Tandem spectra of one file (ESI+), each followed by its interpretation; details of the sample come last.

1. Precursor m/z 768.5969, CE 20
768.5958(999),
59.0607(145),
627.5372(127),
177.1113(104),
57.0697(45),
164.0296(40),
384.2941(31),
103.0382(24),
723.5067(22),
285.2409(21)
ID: Small ions: 103.0382 C4H7O3+, 59.0607 C2H7N2+, 57.0697 C4H9+. RT = 9.7 min

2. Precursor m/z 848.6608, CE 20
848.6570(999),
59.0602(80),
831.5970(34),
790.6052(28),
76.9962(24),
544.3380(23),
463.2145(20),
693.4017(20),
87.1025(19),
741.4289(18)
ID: Ion formula C48H91NNaO9+; adduct and structure open. This ion alone may not settle the call. RT = 9.7 min

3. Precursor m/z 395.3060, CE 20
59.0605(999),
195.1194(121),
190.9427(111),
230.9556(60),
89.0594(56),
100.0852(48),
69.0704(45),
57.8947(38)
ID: Small ions: 89.0594 C4H9O2+, 59.0605 C2H7N2+. RT = 9.8 min

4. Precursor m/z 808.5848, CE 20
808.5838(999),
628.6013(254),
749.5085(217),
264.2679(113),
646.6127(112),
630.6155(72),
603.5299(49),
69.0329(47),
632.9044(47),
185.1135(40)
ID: Precursor loses C3H9N to 749.5085. The spectrum may be mixed. RT = 9.8 min

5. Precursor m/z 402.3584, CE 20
283.2616(999) <C18H35O2+ loss of C5H13NO2>,
402.3577(189) <C23H48NO4+ precursor>,
59.0602(109),
91.0194(74),
209.1381(55),
64.9758(42),
184.0760(41),
111.0096(35),
103.0383(32),
45.0341(31)
ID: Best ion formula, uncertain: C23H48NO4+. Estimated probability 0.51. RT = 9.8 min

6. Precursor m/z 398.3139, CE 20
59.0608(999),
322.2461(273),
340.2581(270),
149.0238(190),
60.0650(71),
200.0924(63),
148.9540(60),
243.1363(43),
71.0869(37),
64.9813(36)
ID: Ranked ion formulas (unconfirmed): C20H40N5O3+ (score 0.47, explains 77%). Small ions: 59.0608 C2H7N2+. RT = 10.0 min

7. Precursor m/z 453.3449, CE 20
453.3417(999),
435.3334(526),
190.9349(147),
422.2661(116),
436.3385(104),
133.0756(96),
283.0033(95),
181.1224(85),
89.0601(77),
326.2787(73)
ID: Ranked ion formulas (unconfirmed): C24H45N4O4+ (score 0.36, explains 66%). Precursor loses H2O to 435.3334. Small ions: 89.0601 C4H9O2+. RT = 10.0 min

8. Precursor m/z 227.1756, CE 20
100.1123(999) <C6H14N+ loss of C6H9NO2>,
85.0637(277) <C5H9O+ loss of C7H14N2O>,
83.0862(274) <C6H11+ loss of C6H12N2O2>,
69.0706(179) <C5H9+ loss of C7H14N2O2>,
55.0528(159) <C4H7+ loss of C8H16N2O2>,
84.0791(96) <C5H10N+ loss of C7H13NO2>
ID: Ion C12H23N2O2+, likely [M+H]+ of C12H22N2O2; structure open. Estimated probability 0.78. RT = 10.0 min

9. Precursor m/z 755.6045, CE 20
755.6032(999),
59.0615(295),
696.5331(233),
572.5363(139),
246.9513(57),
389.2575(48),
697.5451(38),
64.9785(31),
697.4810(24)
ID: Precursor loses C3H9N to 696.5331. Small ions: 59.0615 C2H7N2+. RT = 10.1 min

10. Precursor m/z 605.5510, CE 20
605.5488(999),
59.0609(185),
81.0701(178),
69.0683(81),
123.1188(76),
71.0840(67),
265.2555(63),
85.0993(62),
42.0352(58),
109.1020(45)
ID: Best ion formula, uncertain: C39H73O4+. RT = 10.1 min

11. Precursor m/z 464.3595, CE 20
171.1380(999) <C10H19O2+>,
133.0843(128),
160.8977(96),
69.0680(76) <C5H9+>,
57.0709(65) <C4H9+>,
215.1656(52) <C12H23O3+>,
172.1439(50),
59.0589(48),
169.0267(36),
292.3015(31)
ID: [M+NH4]+ of C24H46O7; probably Tetraethylene glycol di(2-ethylhexanoate), CCCCC(CC)C(=O)OCCOCCOCCOCCOC(=O)C(CC)CCCC or a near isomer. Estimated probability 0.81. RT = 10.1 min.
Ranked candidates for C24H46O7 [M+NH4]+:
Tetraethylene glycol di(2-ethylhexanoate), CCCCC(CC)C(=O)OCCOCCOCCOCCOC(=O)C(CC)CCCC (0.31)
2-[2-[2-(2-octanoyloxyethoxy)ethoxy]ethoxy]ethyl octanoate, CCCCCCCC(=O)OCCOCCOCCOCCOC(=O)CCCCCCC (0.04)
CC(C)CCCCC(=O)OCCOCCOCCOCCOC(=O)CCCCC(C)C (0.03)
CCCCCCCC(=O)OCCOCCOCCOCCOC(=O)C(CC)CCCC (0.03)
something else (0.59)

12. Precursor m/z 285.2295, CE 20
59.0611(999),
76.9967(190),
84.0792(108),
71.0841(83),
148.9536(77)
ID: Ranked ion formulas (unconfirmed): C19H29N2+ (score 0.23, explains 69%). Small ions: 84.0792 C5H10N+, 71.0841 C5H11+, 59.0611 C2H7N2+. RT = 10.2 min

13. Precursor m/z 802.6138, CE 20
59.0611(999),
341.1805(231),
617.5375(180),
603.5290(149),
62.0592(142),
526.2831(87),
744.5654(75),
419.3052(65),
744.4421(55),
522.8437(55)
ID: Small ions: 62.0592 C2H8NO+, 59.0611 C2H7N2+. RT = 10.2 min

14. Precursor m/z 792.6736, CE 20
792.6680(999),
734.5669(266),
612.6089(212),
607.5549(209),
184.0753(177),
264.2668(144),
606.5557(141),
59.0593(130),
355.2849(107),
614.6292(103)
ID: Precursor loses C6H12O6 to 612.6089. Small ions: 59.0593 C2H7N2+. RT = 10.2 min

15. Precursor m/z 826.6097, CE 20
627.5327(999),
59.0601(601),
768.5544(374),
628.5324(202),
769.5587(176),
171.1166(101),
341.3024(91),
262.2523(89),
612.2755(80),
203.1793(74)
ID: Small ions: 59.0601 C2H7N2+. RT = 10.3 min

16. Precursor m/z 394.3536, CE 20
89.0592(999),
45.0348(569) <C2H5O+>,
195.1228(510) <C8H19O5+ loss of C13H29N>,
64.9760(447),
133.0869(346),
93.0696(241) <C7H9+>,
71.0853(161) <C5H11+>,
148.9524(149),
126.1273(129),
179.1276(90) <C8H19O4+>
ID: Best ion formula, uncertain: C21H48NO5+. This spectrum alone may not be enough to confirm it. Estimated probability 0.82. RT = 10.5 min.
Ranked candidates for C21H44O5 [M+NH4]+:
2-[2-[2-(2-tridecoxyethoxy)ethoxy]ethoxy]ethanol, CCCCCCCCCCCCCOCCOCCOCCOCCO (0.11)
something else (0.89)

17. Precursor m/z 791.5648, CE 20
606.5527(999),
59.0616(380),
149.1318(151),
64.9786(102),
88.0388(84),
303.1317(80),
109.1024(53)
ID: Small ions: 109.1024 C8H13+, 88.0388 C3H6NO2+, 59.0616 C2H7N2+. RT = 10.6 min

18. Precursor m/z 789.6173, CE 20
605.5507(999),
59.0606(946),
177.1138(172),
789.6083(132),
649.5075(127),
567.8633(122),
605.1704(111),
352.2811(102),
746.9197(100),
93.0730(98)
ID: Small ions: 59.0606 C2H7N2+. RT = 10.6 min

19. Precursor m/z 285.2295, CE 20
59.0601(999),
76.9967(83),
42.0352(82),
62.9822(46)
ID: Ranked ion formulas (unconfirmed): C19H29N2+ (score 0.26, explains 66%). Small ions: 59.0601 C2H7N2+, 42.0352 C2H4N+. RT = 11.0 min

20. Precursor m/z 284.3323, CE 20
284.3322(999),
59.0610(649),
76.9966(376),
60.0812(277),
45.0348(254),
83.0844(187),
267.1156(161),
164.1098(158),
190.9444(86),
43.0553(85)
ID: Small ions: 83.0844 C6H11+, 60.0812 C3H10N+, 59.0610 C2H7N2+, 45.0348 C2H5O+, 43.0553 C3H7+. RT = 11.1 min

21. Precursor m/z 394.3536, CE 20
89.0599(999),
133.0844(622),
45.0347(604) <C2H5O+>,
195.1219(396) <C8H19O5+ loss of C13H29N>,
59.0614(320),
336.3060(224),
183.1707(204),
55.0554(164) <C4H7+>,
71.0854(147) <C5H11+>,
151.0954(135) <C6H15O4+>
ID: Ion C21H48NO5+, likely [M+NH4]+ of C21H44O5; structure open. This scan alone may not settle the call. Estimated probability 0.90. RT = 11.2 min.
Ranked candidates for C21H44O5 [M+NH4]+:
2-[2-[2-(2-tridecoxyethoxy)ethoxy]ethoxy]ethanol, CCCCCCCCCCCCCOCCOCCOCCOCCO (0.25)
CCCCCCCCCCCC(C)OCCOCCOCCOCCO (in silico) (0.03)
something else (0.72)

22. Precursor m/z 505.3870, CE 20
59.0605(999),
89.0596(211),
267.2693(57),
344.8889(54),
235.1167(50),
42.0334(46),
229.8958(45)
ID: Ranked ion formulas (unconfirmed): C27H49N6O3+ (score 0.09, explains 75%). Small ions: 89.0596 C4H9O2+, 59.0605 C2H7N2+. Commonly read as 89.0596 (polyethylene glycol unit), though other structures fit. RT = 11.2 min

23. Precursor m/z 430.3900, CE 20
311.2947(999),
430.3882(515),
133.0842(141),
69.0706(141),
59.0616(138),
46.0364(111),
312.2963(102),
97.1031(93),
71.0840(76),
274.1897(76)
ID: Ranked ion formulas (unconfirmed): C25H52NO4+ (score 0.56, explains 45%). If C25H52NO4+: main product ions: 311.2947 C20H39O2+, 71.0840 C5H11+, 69.0706 C5H9+. RT = 11.2 min

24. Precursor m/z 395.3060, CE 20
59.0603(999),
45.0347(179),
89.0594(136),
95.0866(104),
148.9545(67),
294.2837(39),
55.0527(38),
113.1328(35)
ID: Small ions: 95.0866 C7H11+, 89.0594 C4H9O2+, 59.0603 C2H7N2+, 45.0347 C2H5O+. RT = 11.3 min

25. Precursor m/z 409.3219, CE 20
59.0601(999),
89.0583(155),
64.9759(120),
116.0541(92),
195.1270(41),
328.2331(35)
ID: Small ions: 89.0583 C4H9O2+, 59.0601 C2H7N2+. Commonly read as 89.0583 (polyethylene glycol unit), though other structures fit. RT = 11.3 min

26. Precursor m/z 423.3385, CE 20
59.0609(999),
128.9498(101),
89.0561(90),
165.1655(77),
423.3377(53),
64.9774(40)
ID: Small ions: 165.1655 C12H21+, 59.0609 C2H7N2+. RT = 11.3 min

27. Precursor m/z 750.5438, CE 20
750.5403(999) <C41H78NNaO7P+ precursor>,
707.4989(275) <C39H73NaO7P+ loss of C2H5N>,
164.0072(100) <C2H8NNaO4P+>,
88.1106(51) <C5H14N+>,
472.9380(40),
526.9135(40),
107.0826(28),
708.4948(28) <C38H72NNaO7P+ loss of C3H6>,
708.9204(26),
85.1022(25) <C6H13+>
ID: Tentatively the lipid PE O-36:3 (C41H78NO7P, [M+Na]+). Estimated probability 0.57. RT = 11.3 min

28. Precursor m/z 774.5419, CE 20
774.5391(999) <C43H78NNaO7P+ precursor>,
184.0731(185),
731.4979(136) <C41H73NaO7P+ loss of C2H5N>,
185.0774(88),
164.0086(73),
756.6221(56),
124.1131(51) <C8H14N+>,
592.5627(50),
593.5778(36),
142.9485(36) <C2HNaO4P+>
ID: Best ion formula, uncertain: C43H78NNaO7P+. This spectrum alone may not be enough to confirm it. Estimated probability 0.70. RT = 11.4 min

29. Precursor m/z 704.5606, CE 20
563.5400(999) <C37H71O3+ loss of C2H8NO4P>,
57.0699(109) <C4H9+>,
564.5409(106),
59.0616(71),
686.9272(56),
397.2744(51) <C19H42O6P+>,
228.2019(48),
704.5516(41) <C39H79NO7P+ precursor>,
282.2811(41) <C18H36NO+>,
602.0793(38)
ID: Best ion formula, uncertain: C39H79NO7P+. Estimated probability 0.74. RT = 11.4 min

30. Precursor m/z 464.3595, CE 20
171.1378(999) <C10H19O2+>,
57.0698(137) <C4H9+>,
59.0607(130),
97.0997(67) <C7H13+>,
55.0553(56) <C4H7+>,
300.1192(56),
363.1749(40)
ID: [M+NH4]+ of C24H46O7; probably Tetraethylene glycol di(2-ethylhexanoate), CCCCC(CC)C(=O)OCCOCCOCCOCCOC(=O)C(CC)CCCC or a near isomer. Estimated probability 0.82. RT = 11.4 min.
Ranked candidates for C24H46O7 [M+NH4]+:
Tetraethylene glycol di(2-ethylhexanoate), CCCCC(CC)C(=O)OCCOCCOCCOCCOC(=O)C(CC)CCCC (0.31)
2-[2-[2-(2-octanoyloxyethoxy)ethoxy]ethoxy]ethyl octanoate, CCCCCCCC(=O)OCCOCCOCCOCCOC(=O)CCCCCCC (0.04)
CC(C)CCCCC(=O)OCCOCCOCCOCCOC(=O)CCCCC(C)C (0.03)
CCCCCCCC(=O)OCCOCCOCCOCCOC(=O)C(CC)CCCC (0.03)
something else (0.59)

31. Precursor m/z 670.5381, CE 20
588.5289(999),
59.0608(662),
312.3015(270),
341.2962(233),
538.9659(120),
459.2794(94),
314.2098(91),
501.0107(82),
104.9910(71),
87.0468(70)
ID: Ranked ion formulas (unconfirmed): C37H72N3O7+ (score 0.14, explains 71%). Small ions: 59.0608 C2H7N2+. RT = 11.4 min

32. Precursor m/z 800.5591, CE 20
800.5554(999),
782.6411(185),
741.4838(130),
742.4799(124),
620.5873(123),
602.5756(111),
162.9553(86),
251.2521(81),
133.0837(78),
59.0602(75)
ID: Precursor loses C3H9N to 741.4838. Small ions: 59.0602 C2H7N2+. RT = 11.5 min

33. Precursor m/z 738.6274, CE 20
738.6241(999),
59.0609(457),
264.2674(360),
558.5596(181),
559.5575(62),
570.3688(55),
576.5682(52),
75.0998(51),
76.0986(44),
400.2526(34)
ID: Best ion formula, uncertain: C44H84NO7+. RT = 11.5 min

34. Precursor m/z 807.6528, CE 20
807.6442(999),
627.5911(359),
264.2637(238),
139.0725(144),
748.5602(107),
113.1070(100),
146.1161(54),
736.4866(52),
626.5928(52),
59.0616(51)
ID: Precursor loses C6H12O6 to 627.5911. Small ions: 113.1070 C6H13N2+, 59.0616 C2H7N2+. RT = 11.5 min

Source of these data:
Organism listed for the study: Mesocricetus auratus
Instrument: Agilent 6545 QTOF
This injection: chromatography: Reversed phase; Agilent InfinityLab Poroshell 120 EC-C18 (100 x 3mm,2.7um); material: Brain
Title: Advanced Lipidomics Using UHPLC-ESI-QTOF-MS/MS Reveals Novel Lipids in Hibernating Syrian Hamsters
Repository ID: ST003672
